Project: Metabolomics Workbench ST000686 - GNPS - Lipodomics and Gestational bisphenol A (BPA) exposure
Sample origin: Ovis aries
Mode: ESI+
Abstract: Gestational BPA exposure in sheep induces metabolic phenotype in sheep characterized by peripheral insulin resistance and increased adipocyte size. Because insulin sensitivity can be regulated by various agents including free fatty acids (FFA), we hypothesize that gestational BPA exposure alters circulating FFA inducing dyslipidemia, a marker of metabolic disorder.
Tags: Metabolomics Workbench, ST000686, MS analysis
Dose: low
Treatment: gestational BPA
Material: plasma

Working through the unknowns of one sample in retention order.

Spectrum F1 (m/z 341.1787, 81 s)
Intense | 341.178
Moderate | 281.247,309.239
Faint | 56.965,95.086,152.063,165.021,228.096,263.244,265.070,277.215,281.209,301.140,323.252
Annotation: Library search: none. No formula scored well. Low-mass fragments fit 95.086 C7H11+.

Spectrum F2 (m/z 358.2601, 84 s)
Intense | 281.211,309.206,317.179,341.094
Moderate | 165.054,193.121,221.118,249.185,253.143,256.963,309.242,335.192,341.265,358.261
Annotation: Tentative composition C19H36NO5+. Much of the strong signal is not assigned to this ion.

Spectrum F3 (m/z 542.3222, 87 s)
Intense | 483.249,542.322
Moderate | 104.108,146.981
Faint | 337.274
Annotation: C26H50NNaO7P+; most likely C26H50NO7P as [M+Na]+. No structure assigned. Confidence 0.97.
Peak assignments: m/z 542.322 C26H50NNaO7P+ precursor; m/z 483.249 C23H41NaO7P+ loss of C3H9N; m/z 146.981 C2H5NaO4P+; m/z 104.108 C5H14NO+

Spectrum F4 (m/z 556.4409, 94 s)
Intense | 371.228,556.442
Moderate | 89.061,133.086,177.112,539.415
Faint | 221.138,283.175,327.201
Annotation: Likely Octaethylene glycol monododecyl ether, CCCCCCCCCCCCOCCOCCOCCOCCOCCOCCOCCOCCO or a close isomer (C28H58O9, [M+NH4]+). Confidence 0.71.
Ranked candidates for C28H58O9 [M+NH4]+: Octaethylene glycol monododecyl ether, CCCCCCCCCCCCOCCOCCOCCOCCOCCOCCOCCOCCO, p=0.71; other, p=0.29
Peak assignments: m/z 556.442 C28H62NO9+ precursor; m/z 539.415 C28H59O9+ loss of NH3; m/z 371.228 C16H35O9+; m/z 327.201 C14H31O8+; m/z 221.138 C10H21O5+; m/z 177.112 C8H17O4+; m/z 133.086 C6H13O3+; m/z 89.061 C4H9O2+

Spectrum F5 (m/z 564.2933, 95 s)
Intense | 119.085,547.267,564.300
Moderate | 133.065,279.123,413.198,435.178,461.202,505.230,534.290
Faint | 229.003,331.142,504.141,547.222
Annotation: Tentative composition C33H42NO7+. Confidence 0.57.
Peak assignments: m/z 564.300 C33H42NO7+ precursor; m/z 547.267 C33H39O7+ loss of NH3; m/z 435.178 C26H27O6+; m/z 279.123 C15H19O5+; m/z 133.065 C9H9O+; m/z 119.085 C9H11+

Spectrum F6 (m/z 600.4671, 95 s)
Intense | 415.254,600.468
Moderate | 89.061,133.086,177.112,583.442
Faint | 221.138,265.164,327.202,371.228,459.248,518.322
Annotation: [M+NH4]+ of C30H62O10; a weak lead is Polidocanol, CCCCCCCCCCCCOCCOCCOCCOCCOCCOCCOCCOCCOCCO or something close to it. Class: Organooxygen compounds. Confidence 0.66.
Ranked candidates for C30H62O10 [M+NH4]+: Polidocanol, CCCCCCCCCCCCOCCOCCOCCOCCOCCOCCOCCOCCOCCO, p=0.66; CCCCCCCCCCC(C)OCCOCCOCCOCCOCCOCCOCCOCCOCCO (in silico), p=0.03; other, p=0.31
Peak assignments: m/z 600.468 C30H66NO10+ precursor; m/z 583.442 C30H63O10+ loss of NH3; m/z 415.254 C18H39O10+; m/z 371.228 C16H35O9+; m/z 221.138 C10H21O5+; m/z 177.112 C8H17O4+; m/z 133.086 C6H13O3+; m/z 89.061 C4H9O2+

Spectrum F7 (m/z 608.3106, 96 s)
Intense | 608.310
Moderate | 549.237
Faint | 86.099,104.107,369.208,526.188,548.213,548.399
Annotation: Likely the lipid LPC 22:5 (C30H52NO7P, [M+K]+). This ion alone may not settle the call. Confidence 0.82.
Peak assignments: m/z 608.310 C30H52KNO7P+ precursor; m/z 549.237 C27H43KO7P+ loss of C3H9N; m/z 104.107 C5H14NO+

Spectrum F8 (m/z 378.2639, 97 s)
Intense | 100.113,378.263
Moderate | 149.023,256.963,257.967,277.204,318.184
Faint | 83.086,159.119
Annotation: C22H36NO4+; most likely C22H35NO4 as [M+H]+. No structure assigned. Confidence 0.90.
Peak assignments: m/z 378.263 C22H36NO4+ precursor; m/z 149.023 C8H5O3+; m/z 100.113 C6H14N+; m/z 83.086 C6H11+
